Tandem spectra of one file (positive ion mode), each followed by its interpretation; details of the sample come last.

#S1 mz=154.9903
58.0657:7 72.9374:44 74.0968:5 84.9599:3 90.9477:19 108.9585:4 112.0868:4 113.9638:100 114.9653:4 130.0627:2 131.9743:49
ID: Likely inorganic or metal-containing ion. tR 249 s.

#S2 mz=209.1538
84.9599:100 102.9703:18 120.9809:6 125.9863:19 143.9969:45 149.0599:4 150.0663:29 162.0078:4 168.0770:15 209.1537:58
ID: Best ion formula, uncertain: C13H21O2+. Another ion of the same compound would help confirm this. Much of the strong signal is not assigned to this ion. tR 267 s.

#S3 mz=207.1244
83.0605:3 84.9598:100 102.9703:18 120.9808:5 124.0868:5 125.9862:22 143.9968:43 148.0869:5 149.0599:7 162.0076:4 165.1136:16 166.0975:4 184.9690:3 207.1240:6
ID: Best ion formula, uncertain: C10H15N4O+. This spectrum alone may not be enough to confirm it. Much of the strong signal is not assigned to this ion. tR 251 s.

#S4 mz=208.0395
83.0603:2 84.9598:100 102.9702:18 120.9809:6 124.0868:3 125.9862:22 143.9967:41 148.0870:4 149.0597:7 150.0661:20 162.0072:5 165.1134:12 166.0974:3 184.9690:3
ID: Likely inorganic or metal-containing ion. tR 246 s.

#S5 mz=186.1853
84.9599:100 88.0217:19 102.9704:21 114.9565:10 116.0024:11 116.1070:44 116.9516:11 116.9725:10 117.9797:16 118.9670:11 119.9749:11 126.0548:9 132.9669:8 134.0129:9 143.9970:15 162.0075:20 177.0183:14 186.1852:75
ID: C11H24NO+; most likely C11H23NO as [M+H]+. No structure assigned. Much of the strong signal is not assigned to this ion. tR 293 s.

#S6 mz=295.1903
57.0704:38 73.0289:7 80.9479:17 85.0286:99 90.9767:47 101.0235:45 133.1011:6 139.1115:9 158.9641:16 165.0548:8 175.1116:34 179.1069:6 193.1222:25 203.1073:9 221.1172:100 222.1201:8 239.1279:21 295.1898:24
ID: C17H27O4+; most likely C17H26O4 as [M+H]+. No structure assigned. tR 288 s.
Peak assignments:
- 57.0704 = C4H9+
- 73.0289 = C3H5O2+
- 85.0286 = C4H5O2+
- 101.0235 = C4H5O3+
- 133.1011 = C10H13+
- 139.1115 = C9H15O+
- 165.0548 = C9H9O3+
- 175.1116 = C12H15O+
- 179.1069 = C11H15O2+
- 193.1222 = C12H17O2+
- 221.1172 = C13H17O3+
- 239.1279 = C13H19O4+
- 295.1898 = C17H27O4+ precursor

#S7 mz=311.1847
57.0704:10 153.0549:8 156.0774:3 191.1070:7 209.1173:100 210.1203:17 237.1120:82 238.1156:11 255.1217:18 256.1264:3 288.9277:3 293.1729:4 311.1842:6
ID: C17H27O5+; most likely C17H26O5 as [M+H]+. No structure assigned. tR 273 s.
Peak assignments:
- 57.0704 = C4H9+
- 153.0549 = C8H9O3+
- 191.1070 = C12H15O2+
- 209.1173 = C12H17O3+
- 237.1120 = C13H17O4+
- 255.1217 = C13H19O5+
- 293.1729 = C17H25O4+
- 311.1842 = C17H27O5+ precursor

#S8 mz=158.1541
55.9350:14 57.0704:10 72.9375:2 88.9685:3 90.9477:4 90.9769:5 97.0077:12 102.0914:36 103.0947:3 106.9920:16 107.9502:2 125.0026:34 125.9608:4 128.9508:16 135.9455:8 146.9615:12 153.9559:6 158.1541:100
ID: C9H20NO+; most likely C9H19NO as [M+H]+. No structure assigned. tR 240 s.

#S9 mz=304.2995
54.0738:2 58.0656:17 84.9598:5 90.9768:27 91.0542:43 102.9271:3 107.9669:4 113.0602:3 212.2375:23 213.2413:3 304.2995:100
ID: Benzododecinium, CCCCCCCCCCCC[N+](C)(C)Cc1ccccc1 or a close isomer (C21H38N, [M]+). This scan alone may not settle the call. tR 276 s.
Candidates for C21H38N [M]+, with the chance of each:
- Benzododecinium, CCCCCCCCCCCC[N+](C)(C)Cc1ccccc1 (0.91)
- not listed (0.09)
Peak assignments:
- 58.0656 = C3H8N+
- 91.0542 = C7H7+
- 212.2375 = C14H30N+
- 304.2995 = C21H38N+ precursor

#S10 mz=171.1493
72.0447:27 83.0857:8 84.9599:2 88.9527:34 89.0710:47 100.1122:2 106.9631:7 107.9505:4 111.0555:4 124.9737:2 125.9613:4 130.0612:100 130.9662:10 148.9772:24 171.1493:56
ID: C9H19N2O+; most likely C9H18N2O as [M+H]+. No structure assigned. Much of the strong signal is not assigned to this ion. tR 273 s.

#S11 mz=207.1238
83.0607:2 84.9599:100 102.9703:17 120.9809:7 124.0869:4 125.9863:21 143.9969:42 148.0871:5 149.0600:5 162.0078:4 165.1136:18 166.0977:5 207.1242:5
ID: Best ion formula, uncertain: C10H15N4O+. This spectrum alone may not be enough to confirm it. Much of the strong signal is not assigned to this ion. tR 281 s.

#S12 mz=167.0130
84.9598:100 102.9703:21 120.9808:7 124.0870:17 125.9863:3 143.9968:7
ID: Likely inorganic or metal-containing ion. tR 250 s.

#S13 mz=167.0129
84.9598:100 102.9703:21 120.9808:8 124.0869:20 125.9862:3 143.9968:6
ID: Likely inorganic or metal-containing ion. tR 271 s.

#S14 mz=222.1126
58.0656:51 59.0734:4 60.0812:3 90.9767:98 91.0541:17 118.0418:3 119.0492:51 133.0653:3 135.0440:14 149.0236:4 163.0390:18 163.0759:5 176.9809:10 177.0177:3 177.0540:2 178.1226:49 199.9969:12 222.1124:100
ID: The ion is C12H16NO3+. tR 276 s.
Candidates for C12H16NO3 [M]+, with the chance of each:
- C[N+](C)(C)CC(=O)c1ccc(C(=O)O)cc1 (in silico) (0.09)
- C[N+](C)(C)C(C(=O)O)C(=O)c1ccccc1 (in silico) (0.07)
- not listed (0.84)
Peak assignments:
- 58.0656 = C3H8N+
- 91.0541 = C7H7+
- 119.0492 = C8H7O+
- 135.0440 = C8H7O2+
- 163.0390 = C9H7O3+
- 163.0759 = C10H11O2+
- 178.1226 = C11H16NO+
- 222.1124 = C12H16NO3+ precursor

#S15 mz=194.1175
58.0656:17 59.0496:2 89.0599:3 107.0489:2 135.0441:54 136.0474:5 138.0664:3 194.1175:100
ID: Tentatively (4-carboxyphenyl)methyl-trimethylazanium, C[N+](C)(C)Cc1ccc(C(=O)O)cc1 (C11H16NO2, [M]+). tR 269 s.
Candidates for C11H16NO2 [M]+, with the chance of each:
- (4-carboxyphenyl)methyl-trimethylazanium, C[N+](C)(C)Cc1ccc(C(=O)O)cc1 (0.57)
- (3-carboxyphenyl)methyl-trimethylazanium, C[N+](C)(C)Cc1cccc(C(=O)O)c1 (0.06)
- not listed (0.37)
Peak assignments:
- 58.0656 = C3H8N+
- 135.0441 = C8H7O2+
- 194.1175 = C11H16NO2+ precursor

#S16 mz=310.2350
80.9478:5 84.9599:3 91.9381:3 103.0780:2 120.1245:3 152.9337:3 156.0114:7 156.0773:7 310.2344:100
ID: The ion is C16H33NNaO3+. Another ion of the same compound would help confirm this. tR 266 s.

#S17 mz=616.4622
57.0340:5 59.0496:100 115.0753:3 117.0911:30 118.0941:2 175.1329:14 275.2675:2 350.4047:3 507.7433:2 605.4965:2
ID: [M+NH4]+ of C30H62O11, probably PPG (10), CC(O)COC(C)COC(C)COC(C)COC(C)COC(C)COC(C)COC(C)COC(C)COC(C)CO. Class: Organooxygen compounds. tR 274 s.
Candidates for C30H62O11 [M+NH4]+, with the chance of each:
- PPG (10), CC(O)COC(C)COC(C)COC(C)COC(C)COC(C)COC(C)COC(C)COC(C)COC(C)CO (0.81)
- CC(O)COC(C)COC(C)COC(C)COC(C)COCC(C)OCC(C)OCC(C)OCC(C)OCC(C)O (0.06)
- not listed (0.13)
Peak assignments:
- 57.0340 = C3H5O+
- 59.0496 = C3H7O+
- 117.0911 = C6H13O2+
- 175.1329 = C9H19O3+

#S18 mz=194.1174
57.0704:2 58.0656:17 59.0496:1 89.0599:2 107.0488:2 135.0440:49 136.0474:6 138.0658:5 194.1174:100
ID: Tentatively (4-carboxyphenyl)methyl-trimethylazanium, C[N+](C)(C)Cc1ccc(C(=O)O)cc1 (C11H16NO2, [M]+). tR 249 s.
Candidates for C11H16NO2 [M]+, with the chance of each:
- (4-carboxyphenyl)methyl-trimethylazanium, C[N+](C)(C)Cc1ccc(C(=O)O)cc1 (0.56)
- (3-carboxyphenyl)methyl-trimethylazanium, C[N+](C)(C)Cc1cccc(C(=O)O)c1 (0.06)
- not listed (0.38)
Peak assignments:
- 58.0656 = C3H8N+
- 135.0440 = C8H7O2+
- 194.1174 = C11H16NO2+ precursor

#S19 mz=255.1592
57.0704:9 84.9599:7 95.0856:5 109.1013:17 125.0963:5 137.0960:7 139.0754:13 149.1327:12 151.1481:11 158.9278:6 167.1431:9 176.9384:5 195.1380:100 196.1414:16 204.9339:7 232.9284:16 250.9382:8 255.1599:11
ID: C14H23O4+; most likely C14H22O4 as [M+H]+. No structure assigned. tR 249 s.
Peak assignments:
- 57.0704 = C4H9+
- 95.0856 = C7H11+
- 109.1013 = C8H13+
- 125.0963 = C8H13O+
- 137.0960 = C9H13O+
- 139.0754 = C8H11O2+
- 149.1327 = C11H17+
- 151.1481 = C11H19+
- 167.1431 = C11H19O+
- 195.1380 = C12H19O2+
- 255.1599 = C14H23O4+ precursor

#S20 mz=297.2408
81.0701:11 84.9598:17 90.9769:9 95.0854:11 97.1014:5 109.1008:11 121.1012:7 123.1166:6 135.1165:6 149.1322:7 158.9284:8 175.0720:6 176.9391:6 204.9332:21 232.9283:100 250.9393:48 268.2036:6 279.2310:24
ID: Likely inorganic or metal-containing ion. tR 292 s.

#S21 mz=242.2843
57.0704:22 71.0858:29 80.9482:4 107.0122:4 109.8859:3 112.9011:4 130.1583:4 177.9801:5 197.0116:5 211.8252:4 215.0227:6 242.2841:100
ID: The ion is C16H36N+. Class: Organonitrogen compounds. This scan alone may not settle the call. tR 277 s.
Peak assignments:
- 57.0704 = C4H9+
- 71.0858 = C5H11+
- 130.1583 = C8H20N+
- 242.2841 = C16H36N+ precursor

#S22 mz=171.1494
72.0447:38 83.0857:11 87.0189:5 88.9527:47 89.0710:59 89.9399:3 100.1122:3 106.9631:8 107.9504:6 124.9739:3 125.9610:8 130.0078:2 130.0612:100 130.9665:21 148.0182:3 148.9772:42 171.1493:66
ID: The ion is C9H19N2O+. This scan alone may not settle the call. Much of the strong signal is not assigned to this ion. tR 243 s.

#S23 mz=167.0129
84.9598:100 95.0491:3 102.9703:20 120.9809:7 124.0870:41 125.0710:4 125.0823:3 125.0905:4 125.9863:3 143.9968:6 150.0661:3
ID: Probably not a sample metabolite as such: calcium adduct ion, CaC5H7N2O2+. tR 293 s.

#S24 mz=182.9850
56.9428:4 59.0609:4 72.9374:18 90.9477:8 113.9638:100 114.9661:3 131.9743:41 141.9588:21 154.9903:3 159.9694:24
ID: Likely inorganic or metal-containing ion. tR 260 s.

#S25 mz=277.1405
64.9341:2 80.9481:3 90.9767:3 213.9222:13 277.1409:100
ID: The ion is C14H22NaO4+. Another ion of the same compound would help confirm this. tR 251 s.

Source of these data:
MS platform: Q Exactive
Study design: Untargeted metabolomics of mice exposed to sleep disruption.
Run details: method: C18 reversed-phase UHPLC, positive mode, Q Exactive; run type: blank
Study: ONR MouseStudy
Repository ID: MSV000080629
